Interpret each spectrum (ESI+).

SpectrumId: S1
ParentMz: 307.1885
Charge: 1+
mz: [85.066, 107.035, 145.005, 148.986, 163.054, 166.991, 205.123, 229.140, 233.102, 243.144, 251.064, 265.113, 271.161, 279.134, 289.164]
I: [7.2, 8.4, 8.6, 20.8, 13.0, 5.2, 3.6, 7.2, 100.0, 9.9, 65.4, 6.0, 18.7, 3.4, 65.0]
Ion formula C18H27O4+; adduct and structure open. A better scan would help confirm this. Much of the strong signal is not assigned to this ion. It comes off at 12.1 min.

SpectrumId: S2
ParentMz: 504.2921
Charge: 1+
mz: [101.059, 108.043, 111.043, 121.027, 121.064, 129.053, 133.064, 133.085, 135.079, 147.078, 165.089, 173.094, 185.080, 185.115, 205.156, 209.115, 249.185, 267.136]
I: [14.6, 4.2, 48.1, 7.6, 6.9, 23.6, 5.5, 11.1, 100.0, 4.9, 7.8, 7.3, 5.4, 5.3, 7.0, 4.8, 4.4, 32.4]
Fragments with one fitting formula: 135.079 C9H11O+, 133.085 C6H13O3+, 121.064 C8H9O+, 111.043 C6H7O2+, 101.059 C5H9O2+. No formula scored well. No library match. It comes off at 12.0 min.

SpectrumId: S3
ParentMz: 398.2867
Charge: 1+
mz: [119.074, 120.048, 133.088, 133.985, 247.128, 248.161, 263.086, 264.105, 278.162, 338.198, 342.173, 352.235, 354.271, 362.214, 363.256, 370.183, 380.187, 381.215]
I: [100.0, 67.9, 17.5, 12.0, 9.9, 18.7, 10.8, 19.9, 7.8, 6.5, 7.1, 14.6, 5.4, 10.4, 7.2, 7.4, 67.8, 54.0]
Best ion formula, uncertain: C22H40NO5+. A better scan would help confirm this. Much of the strong signal is not assigned to this ion. It comes off at 12.1 min.

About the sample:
Organism: Homo sapiens
Instrument: LTQ Orbitrap Velos
Preparation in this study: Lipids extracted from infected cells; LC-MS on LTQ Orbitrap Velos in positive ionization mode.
Strain: 2B4
Material: cells
Dose: MOI 5
Method: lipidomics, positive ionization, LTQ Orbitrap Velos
Treatment: icSARS-CoV delta ORF6 mutant infection
Time: 60 h post-infection
Data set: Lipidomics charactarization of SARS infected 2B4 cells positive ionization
